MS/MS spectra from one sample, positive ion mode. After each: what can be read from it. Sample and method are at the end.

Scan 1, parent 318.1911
{95.0855, 8} "C7H11+";{97.0646, 46} "C6H9O+";{99.0439, 100} "C5H7O2+";{101.0597, 11} "C5H9O2+";{109.0647, 7} "C7H9O+";{109.1014, 4};{111.0438, 5} "C6H7O2+";{111.0804, 5} "C7H11O+";{113.0596, 12} "C6H9O2+";{115.0753, 40} "C6H11O2+";{123.0802, 12} "C8H11O+ (loss of C7H17NO5)";{125.0597, 3};{127.0752, 3};{137.0963, 3};{141.0917, 5} "C8H13O2+ (loss of C7H15NO4)";{145.0494, 6} "C6H9O4+ (loss of C9H19NO2)";{157.0860, 32} "C8H13O3+ (loss of C7H15NO3)";{165.0916, 3};{167.1068, 4} "C10H15O2+ (loss of C5H13NO4)";{169.0862, 4} "C9H13O3+ (loss of C6H15NO3)";{193.0858, 3};{300.1981, 4}
C15H28NO6+; most likely C15H24O6 as [M+NH4]+. No structure assigned. Estimated probability 0.88. Observed at 6.5 min.
Ranked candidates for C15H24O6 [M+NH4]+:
- 0.11 CC=COC1C(C2COC(C)(C)O2)OC2OC(C)(C)OC21
- 0.89 other

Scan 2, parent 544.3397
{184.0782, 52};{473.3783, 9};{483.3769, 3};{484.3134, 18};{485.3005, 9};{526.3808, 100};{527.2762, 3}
Ion formula probably C28H51NO7P+. This scan alone may not settle the call. Some main peaks are unassigned, so the spectrum may be mixed. Observed at 6.7 min.

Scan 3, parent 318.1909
{95.0853, 6} "C7H11+";{97.0645, 44} "C6H9O+";{99.0439, 100} "C5H7O2+";{101.0497, 3};{101.0595, 15} "C5H9O2+";{107.0854, 5} "C8H11+";{109.0646, 5} "C7H9O+";{109.1018, 3};{111.0439, 6} "C6H7O2+";{111.0809, 4};{113.0595, 12} "C6H9O2+";{115.0753, 40} "C6H11O2+";{123.0805, 7} "C8H11O+ (loss of C7H17NO5)";{125.0598, 5} "C7H9O2+ (loss of C8H19NO4)";{127.0753, 3};{137.0960, 4} "C9H13O+ (loss of C6H15NO5)";{141.0910, 10} "C8H13O2+ (loss of C7H15NO4)";{145.0499, 5} "C6H9O4+ (loss of C9H19NO2)";{157.0860, 32} "C8H13O3+ (loss of C7H15NO3)";{169.0858, 6} "C9H13O3+ (loss of C6H15NO3)";{229.1433, 4};{276.8181, 3}
C15H28NO6+; most likely C15H24O6 as [M+NH4]+. No structure assigned. Estimated probability 0.87. Observed at 6.6 min.
Ranked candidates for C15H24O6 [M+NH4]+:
- 0.11 CC=COC1C(C2COC(C)(C)O2)OC2OC(C)(C)OC21
- 0.89 other

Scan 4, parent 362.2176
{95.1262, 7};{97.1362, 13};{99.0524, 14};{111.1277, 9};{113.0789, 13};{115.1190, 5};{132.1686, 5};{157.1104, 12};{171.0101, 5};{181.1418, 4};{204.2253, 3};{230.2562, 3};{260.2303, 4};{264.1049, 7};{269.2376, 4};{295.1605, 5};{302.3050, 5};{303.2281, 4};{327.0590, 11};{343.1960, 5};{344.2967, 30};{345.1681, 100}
Ion formula C17H32NO7+; adduct and structure open. This scan alone may not settle the call. Observed at 6.8 min.

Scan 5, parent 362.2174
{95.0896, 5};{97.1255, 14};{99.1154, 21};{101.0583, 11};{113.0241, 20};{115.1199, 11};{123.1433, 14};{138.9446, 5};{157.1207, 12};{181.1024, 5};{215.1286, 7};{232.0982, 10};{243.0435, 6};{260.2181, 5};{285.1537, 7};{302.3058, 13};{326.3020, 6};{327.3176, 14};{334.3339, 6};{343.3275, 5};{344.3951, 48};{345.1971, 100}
Ion formula C17H32NO7+; adduct and structure open. This scan alone may not settle the call. Observed at 6.5 min.

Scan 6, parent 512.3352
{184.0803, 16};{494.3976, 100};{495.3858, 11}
Ion formula C24H51NO8P+; adduct and structure open. This scan alone may not settle the call. Some main peaks are unassigned, so the spectrum may be mixed. Observed at 6.7 min.

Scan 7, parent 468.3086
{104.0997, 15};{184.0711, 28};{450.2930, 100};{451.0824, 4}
Ion formula C22H47NO7P+; adduct and structure open. This scan alone may not settle the call. Observed at 6.4 min.

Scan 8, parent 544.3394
{104.1069, 55} "C5H14NO+";{105.1101, 7};{146.9819, 6};{184.0735, 100} "C5H15NO4P+";{258.1111, 2};{484.2522, 16};{485.2542, 64};{526.3295, 6} "C28H49NO6P+ (loss of H2O)";{544.3365, 13} "C28H51NO7P+ (precursor)"
Probably LPC 20:4, C28H50NO7P, as [M+H]+. Estimated probability 0.75. Observed at 7.0 min.

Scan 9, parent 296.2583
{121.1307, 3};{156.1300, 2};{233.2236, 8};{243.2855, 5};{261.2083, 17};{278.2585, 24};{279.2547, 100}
Ion formula probably C18H34NO2+. This scan alone may not settle the call. Estimated probability 0.73. Observed at 6.5 min.

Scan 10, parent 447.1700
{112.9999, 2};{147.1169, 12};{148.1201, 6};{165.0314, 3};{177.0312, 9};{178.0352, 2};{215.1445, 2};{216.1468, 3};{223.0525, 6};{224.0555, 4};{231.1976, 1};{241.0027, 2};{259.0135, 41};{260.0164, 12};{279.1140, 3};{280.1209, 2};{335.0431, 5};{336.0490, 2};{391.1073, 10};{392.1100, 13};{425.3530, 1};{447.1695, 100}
Mass differences fit C4H8 to 391.1073. Fragments with one fitting formula: 147.1169 C11H15+. Observed at 6.8 min.

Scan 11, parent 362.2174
{95.0850, 11} "C7H11+";{97.0647, 49} "C6H9O+";{99.0440, 100} "C5H7O2+";{101.0598, 34} "C5H9O2+";{109.0654, 8} "C7H9O+";{109.1011, 13} "C8H13+";{109.9048, 8};{111.0801, 29} "C7H11O+";{111.1447, 8};{113.0598, 30} "C6H9O2+";{115.0758, 30} "C6H11O2+";{123.0809, 27} "C8H11O+";{129.0185, 11} "C5H5O4+";{131.0708, 22} "C6H11O3+";{132.1374, 11};{157.0862, 19} "C8H13O3+";{181.1230, 11} "C11H17O2+ (loss of C6H15NO5)";{231.8597, 8}
C17H32NO7+; most likely C17H28O7 as [M+NH4]+. No structure assigned. Estimated probability 0.80. Observed at 6.5 min.

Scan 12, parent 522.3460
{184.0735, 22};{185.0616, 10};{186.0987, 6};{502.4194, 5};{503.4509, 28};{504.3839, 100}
Ion formula C26H51NO7P+; adduct and structure open. The selected precursor is its M+2 isotope peak. Observed at 6.9 min.

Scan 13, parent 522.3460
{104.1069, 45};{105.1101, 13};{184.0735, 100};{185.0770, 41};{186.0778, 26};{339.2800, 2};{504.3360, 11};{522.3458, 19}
Probably LPC 18:2, C26H50NO7P, as [M+H]+. The selected precursor is its M+2 isotope peak. Estimated probability 0.80. Observed at 6.9 min.

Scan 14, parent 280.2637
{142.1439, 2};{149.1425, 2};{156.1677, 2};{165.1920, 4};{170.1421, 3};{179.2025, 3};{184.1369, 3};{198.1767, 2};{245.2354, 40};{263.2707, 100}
Ion formula C18H34NO+; adduct and structure open. This scan alone may not settle the call. Some main peaks are unassigned, so the spectrum may be mixed. Observed at 6.8 min.

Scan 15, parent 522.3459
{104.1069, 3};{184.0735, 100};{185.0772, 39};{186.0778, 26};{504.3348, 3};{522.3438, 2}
Tentatively the lipid LPC 18:2 (C26H50NO7P, [M+H]+). The selected precursor is its M+2 isotope peak. Estimated probability 0.68. Observed at 6.7 min.

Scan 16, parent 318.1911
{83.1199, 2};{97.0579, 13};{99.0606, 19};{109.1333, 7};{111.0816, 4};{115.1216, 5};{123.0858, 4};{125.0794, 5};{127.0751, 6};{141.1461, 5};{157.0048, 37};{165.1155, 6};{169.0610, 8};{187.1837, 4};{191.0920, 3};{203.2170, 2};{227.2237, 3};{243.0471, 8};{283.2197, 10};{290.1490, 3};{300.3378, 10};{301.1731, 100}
Ion formula C15H28NO6+; adduct and structure open. This scan alone may not settle the call. Some main peaks are unassigned, so the spectrum may be mixed. Observed at 6.5 min.

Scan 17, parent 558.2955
{104.1069, 100} "C5H14NO+";{133.0861, 25};{134.0893, 9};{177.1124, 6};{178.1160, 2};{283.2637, 2};{319.1944, 8};{371.2261, 2};{372.2295, 2};{443.1873, 5};{455.1885, 3};{499.2217, 43} "C23H41KO7P+ (loss of C3H9N)";{502.2603, 6};{558.2903, 19} "C26H50KNO7P+ (precursor)"
Tentatively the lipid LPC 18:2 (C26H50NO7P, [M+K]+). This ion alone may not settle the call. Estimated probability 0.59. Observed at 7.0 min.

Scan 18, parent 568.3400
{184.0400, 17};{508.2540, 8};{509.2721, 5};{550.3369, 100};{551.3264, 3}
Ion formula C30H51NO7P+; adduct and structure open. Observed at 6.7 min.

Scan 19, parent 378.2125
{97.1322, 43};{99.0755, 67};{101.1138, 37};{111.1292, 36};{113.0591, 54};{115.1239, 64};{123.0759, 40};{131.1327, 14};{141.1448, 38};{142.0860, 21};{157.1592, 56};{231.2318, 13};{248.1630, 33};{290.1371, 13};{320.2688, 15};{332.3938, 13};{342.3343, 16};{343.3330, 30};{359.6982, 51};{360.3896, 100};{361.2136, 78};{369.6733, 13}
Ion formula probably C17H32NO8+. This scan alone may not settle the call. Observed at 6.8 min.

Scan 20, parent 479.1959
{117.0100, 52};{127.0156, 48} "C2H8O4P+";{147.0208, 41} "C5H8O3P+";{159.0207, 3};{165.0311, 6} "C5H10O4P+";{179.0470, 30} "C6H12O4P+";{188.9716, 3};{195.0419, 10} "C6H12O5P+";{206.9821, 5} "C2H9O7P2+";{209.0576, 21} "C7H14O5P+";{211.0524, 9} "C10H12O3P+";{215.0830, 3};{227.0683, 13};{243.0186, 27} "C6H13O6P2+";{267.1149, 4};{273.0292, 100} "C7H15O7P2+";{323.1770, 12} "C18H28O3P+ (loss of C3H9O5P)";{353.1881, 18} "C19H30O4P+ (loss of C2H7O4P)";{479.1953, 18} "C21H37O8P2+ (precursor)"
C21H37O8P2+; most likely C21H36O8P2 as [M+H]+. No structure assigned. Estimated probability 0.81. Observed at 6.7 min.
Ranked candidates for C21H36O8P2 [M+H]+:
- 0.13 COP(=O)(OC)OCC1(CO)COP(Oc2ccc(C(C)(C)C)cc2C(C)(C)C)OC1 (in silico)
- 0.87 other

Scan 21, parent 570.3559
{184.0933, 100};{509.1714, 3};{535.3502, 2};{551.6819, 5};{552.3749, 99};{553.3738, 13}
Ion formula probably C30H53NO7P+. This scan alone may not settle the call. Some main peaks are unassigned, so the spectrum may be mixed. Observed at 6.8 min.

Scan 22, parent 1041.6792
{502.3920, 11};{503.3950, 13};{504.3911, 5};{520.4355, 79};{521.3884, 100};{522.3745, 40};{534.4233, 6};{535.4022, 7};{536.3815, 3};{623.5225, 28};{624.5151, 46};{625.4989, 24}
Ion formula probably C52H101N2O14P2+. The selected precursor is its M+2 isotope peak. Observed at 6.9 min.

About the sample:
Source: Homo sapiens
Acquired on: LTQ Velos ETD
Method: LC-MS/MS lipidomics positive mode
Material: blood plasma
Clinical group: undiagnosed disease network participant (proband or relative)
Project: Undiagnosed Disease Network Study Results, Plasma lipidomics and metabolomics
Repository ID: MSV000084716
